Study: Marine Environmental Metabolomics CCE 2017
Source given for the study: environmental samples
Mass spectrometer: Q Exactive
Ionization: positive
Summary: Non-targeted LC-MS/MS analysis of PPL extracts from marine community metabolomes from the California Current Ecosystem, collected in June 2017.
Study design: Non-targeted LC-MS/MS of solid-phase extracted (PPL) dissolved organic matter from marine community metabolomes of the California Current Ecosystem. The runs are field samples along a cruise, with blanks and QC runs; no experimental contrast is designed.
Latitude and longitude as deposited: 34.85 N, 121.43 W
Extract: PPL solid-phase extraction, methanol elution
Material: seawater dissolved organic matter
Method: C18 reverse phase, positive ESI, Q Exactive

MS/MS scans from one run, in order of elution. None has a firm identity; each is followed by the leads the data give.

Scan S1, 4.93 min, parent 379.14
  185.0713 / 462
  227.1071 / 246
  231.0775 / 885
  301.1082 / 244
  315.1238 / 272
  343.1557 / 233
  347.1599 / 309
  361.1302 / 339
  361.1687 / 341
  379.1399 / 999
No confident match or formula.

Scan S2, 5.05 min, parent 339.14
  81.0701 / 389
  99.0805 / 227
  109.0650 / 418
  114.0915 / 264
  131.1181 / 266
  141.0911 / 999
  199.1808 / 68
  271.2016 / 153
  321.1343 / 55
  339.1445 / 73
Low-mass fragments fit 141.0911 C8H13O2+, 131.1181 C6H15N2O+, 114.0915 C6H12NO+, 109.0650 C7H9O+, 99.0805 C6H11O+, 81.0701 C6H9+.

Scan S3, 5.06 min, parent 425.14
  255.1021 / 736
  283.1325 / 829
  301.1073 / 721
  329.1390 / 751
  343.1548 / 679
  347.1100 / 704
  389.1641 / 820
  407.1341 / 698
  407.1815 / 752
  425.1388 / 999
Likely calcium adduct ion: CaC15H31NO8S+. Confidence 0.54.

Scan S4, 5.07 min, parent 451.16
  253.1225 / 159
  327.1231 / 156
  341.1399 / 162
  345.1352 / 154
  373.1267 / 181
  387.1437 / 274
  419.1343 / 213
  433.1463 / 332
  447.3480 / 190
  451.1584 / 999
Likely metal adduct ion. Confidence 0.66.

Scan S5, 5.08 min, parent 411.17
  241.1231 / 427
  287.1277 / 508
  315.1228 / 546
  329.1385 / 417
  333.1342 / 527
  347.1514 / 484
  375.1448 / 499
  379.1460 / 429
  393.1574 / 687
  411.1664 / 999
Likely calcium adduct ion: CaC16H34NO6Cl+. Confidence 0.74.

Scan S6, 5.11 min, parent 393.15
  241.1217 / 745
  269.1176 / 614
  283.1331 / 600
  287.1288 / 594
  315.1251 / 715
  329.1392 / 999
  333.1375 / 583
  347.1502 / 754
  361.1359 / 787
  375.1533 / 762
Likely calcium adduct ion: CaC15H31NO6S+. Confidence 0.68.

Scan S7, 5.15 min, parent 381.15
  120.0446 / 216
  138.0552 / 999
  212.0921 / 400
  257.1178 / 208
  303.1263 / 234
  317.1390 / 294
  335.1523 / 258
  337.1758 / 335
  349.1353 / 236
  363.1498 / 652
Likely calcium adduct ion: CaC14H31NO6S+. Confidence 0.61.

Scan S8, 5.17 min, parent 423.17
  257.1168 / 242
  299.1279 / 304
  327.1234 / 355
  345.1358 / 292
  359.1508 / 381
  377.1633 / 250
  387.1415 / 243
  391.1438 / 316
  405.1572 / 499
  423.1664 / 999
Likely calcium adduct ion: CaC17H34NO6Cl+. Confidence 0.55.

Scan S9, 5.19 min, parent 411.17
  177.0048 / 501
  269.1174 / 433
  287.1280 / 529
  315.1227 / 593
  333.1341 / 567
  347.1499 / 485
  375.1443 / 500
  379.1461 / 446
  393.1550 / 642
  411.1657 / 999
Likely calcium adduct ion: CaC16H34NO6Cl+. Confidence 0.74.

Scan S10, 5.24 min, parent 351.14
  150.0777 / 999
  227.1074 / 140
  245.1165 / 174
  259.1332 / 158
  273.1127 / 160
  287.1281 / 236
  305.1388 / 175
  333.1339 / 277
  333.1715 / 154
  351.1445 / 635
Likely calcium adduct ion: CaC18H28O2Cl+. Confidence 0.57.

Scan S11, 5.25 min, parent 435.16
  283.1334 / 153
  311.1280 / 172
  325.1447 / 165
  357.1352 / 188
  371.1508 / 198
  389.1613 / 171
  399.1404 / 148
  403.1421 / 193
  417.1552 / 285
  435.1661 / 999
Likely metal adduct ion. Confidence 0.52.

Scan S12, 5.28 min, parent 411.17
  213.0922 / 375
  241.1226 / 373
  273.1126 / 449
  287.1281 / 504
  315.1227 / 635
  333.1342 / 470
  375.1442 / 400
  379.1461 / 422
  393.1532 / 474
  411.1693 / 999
Likely calcium adduct ion: CaC16H34NO6Cl+. Confidence 0.74.

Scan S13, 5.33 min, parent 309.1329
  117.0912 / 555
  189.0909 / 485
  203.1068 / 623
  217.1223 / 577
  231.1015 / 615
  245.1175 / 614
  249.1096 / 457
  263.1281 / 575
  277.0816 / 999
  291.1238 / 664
Low-mass fragments fit 117.0912 C6H13O2+.

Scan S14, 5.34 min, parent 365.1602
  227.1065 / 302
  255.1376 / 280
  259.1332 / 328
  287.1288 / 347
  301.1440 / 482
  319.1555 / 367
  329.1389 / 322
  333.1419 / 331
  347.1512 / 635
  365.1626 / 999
Not annotated.

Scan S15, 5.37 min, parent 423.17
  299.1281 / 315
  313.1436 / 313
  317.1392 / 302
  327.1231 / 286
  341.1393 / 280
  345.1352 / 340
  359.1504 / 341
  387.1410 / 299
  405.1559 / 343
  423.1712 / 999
Likely metal adduct ion. This scan alone may not settle the call. Confidence 0.83.

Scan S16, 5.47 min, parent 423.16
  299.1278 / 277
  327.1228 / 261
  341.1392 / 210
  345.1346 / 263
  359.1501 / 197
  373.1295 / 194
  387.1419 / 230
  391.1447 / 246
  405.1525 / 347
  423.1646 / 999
Likely calcium adduct ion: CaC16H33NO7S+. Confidence 0.82.

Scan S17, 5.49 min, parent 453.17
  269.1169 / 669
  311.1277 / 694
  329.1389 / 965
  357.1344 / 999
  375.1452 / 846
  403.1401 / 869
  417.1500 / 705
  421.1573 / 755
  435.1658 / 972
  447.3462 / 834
Likely metal adduct ion. Confidence 0.63.

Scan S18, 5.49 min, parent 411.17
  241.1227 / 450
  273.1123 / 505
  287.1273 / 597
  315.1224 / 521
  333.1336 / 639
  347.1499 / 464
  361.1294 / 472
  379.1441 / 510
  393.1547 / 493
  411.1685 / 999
Likely calcium adduct ion: CaC16H34NO6Cl+. Confidence 0.74.

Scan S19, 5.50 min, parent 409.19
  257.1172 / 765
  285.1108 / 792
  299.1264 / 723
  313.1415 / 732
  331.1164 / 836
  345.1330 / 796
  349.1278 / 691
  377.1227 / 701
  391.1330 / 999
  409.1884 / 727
Likely calcium adduct ion: CaC17H36NO5Cl+. This scan alone may not settle the call. Confidence 0.70.

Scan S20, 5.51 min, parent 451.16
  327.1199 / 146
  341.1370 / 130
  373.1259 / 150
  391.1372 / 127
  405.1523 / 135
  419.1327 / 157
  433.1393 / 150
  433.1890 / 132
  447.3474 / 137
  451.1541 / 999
Likely metal adduct ion. Confidence 0.66.

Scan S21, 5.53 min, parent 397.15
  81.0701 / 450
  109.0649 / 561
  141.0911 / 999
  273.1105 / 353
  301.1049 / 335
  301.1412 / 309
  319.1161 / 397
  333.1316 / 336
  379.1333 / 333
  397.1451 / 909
Low-mass fragments fit 141.0911 C8H13O2+, 109.0649 C7H9O+, 81.0701 C6H9+.

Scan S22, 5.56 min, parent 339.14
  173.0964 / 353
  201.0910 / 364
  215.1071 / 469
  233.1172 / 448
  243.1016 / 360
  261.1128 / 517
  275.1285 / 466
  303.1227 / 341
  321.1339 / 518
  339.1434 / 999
Likely calcium adduct ion: CaC17H28O2Cl+. Confidence 0.53.

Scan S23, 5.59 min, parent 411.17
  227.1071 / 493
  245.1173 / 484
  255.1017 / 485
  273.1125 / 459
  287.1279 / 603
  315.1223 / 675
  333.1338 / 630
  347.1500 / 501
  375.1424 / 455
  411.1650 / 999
Likely calcium adduct ion: CaC16H34NO6Cl+. Confidence 0.74.

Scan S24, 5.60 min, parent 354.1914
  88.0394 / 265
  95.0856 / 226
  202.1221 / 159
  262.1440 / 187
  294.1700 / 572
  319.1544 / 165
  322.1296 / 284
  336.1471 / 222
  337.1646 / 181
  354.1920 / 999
Low-mass fragments fit 95.0856 C7H11+, 88.0394 C3H6NO2+.

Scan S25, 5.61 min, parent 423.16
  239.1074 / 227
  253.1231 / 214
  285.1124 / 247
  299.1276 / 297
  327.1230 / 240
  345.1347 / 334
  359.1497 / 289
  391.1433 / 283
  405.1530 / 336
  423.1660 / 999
Likely calcium adduct ion: CaC16H33NO7S+. Confidence 0.82.

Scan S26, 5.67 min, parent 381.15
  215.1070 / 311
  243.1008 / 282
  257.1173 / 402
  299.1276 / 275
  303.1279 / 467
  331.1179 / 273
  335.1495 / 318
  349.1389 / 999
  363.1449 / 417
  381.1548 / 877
Likely calcium adduct ion: CaC14H31NO6S+. Confidence 0.60.

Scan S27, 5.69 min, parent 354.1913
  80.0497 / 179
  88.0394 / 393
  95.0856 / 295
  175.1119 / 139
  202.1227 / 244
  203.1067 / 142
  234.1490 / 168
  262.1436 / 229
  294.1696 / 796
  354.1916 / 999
Low-mass fragments fit 95.0856 C7H11+, 88.0394 C3H6NO2+, 80.0497 C5H6N+.

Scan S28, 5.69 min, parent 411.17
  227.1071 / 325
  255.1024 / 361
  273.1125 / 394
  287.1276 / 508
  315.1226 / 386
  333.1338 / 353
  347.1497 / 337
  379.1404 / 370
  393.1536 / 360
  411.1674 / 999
Likely calcium adduct ion: CaC16H34NO6Cl+. Confidence 0.74.

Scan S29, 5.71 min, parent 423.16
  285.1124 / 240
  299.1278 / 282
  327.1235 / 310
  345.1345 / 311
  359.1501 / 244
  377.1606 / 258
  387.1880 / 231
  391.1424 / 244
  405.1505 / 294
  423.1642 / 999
Likely calcium adduct ion: CaC16H33NO7S+. Confidence 0.82.

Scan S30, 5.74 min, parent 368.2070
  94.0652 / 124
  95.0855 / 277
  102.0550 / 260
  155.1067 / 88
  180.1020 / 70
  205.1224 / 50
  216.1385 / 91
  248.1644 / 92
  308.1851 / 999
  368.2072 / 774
Low-mass fragments fit 102.0550 C4H8NO2+, 95.0855 C7H11+, 94.0652 C6H8N+.

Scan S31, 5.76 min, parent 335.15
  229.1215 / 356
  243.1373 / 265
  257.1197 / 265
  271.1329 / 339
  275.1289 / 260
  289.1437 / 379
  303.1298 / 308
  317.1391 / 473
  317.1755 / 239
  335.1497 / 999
No annotation.

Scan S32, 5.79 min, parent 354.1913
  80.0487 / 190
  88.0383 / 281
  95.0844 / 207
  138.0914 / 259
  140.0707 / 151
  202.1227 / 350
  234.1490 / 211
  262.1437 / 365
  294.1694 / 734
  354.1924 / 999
Low-mass fragments fit 140.0707 C7H10NO2+, 138.0914 C8H12NO+.

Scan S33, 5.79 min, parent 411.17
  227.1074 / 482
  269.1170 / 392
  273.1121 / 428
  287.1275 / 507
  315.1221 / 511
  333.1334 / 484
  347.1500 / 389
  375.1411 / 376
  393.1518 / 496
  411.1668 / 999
Likely calcium adduct ion: CaC16H34NO6Cl+. Confidence 0.74.

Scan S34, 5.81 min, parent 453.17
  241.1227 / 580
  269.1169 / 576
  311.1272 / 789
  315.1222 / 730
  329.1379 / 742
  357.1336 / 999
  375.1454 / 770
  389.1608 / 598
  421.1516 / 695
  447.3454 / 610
Likely metal adduct ion. Confidence 0.63.
